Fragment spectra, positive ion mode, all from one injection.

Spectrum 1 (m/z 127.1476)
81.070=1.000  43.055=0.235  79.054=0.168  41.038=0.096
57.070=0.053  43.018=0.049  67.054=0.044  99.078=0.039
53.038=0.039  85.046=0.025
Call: Ion formula C9H19+; adduct and structure open. Much of the strong signal is not assigned to this ion. Observed at 6671 s.

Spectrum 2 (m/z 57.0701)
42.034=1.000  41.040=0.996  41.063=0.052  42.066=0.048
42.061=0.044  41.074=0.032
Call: Ion formula C4H9+; adduct and structure open. Possibly formed in the source. Much of the strong signal is not assigned to this ion. Observed at 6672 s.

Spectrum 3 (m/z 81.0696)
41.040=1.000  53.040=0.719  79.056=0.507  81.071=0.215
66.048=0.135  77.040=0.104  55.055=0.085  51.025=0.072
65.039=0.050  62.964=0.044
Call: Tentative composition C6H9+. Possibly formed in the source. Observed at 6673 s.

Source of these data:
Species: Homo sapiens
Acquired on: 6545 Q-TOF LC/MS
Sample: blank or medium control
Study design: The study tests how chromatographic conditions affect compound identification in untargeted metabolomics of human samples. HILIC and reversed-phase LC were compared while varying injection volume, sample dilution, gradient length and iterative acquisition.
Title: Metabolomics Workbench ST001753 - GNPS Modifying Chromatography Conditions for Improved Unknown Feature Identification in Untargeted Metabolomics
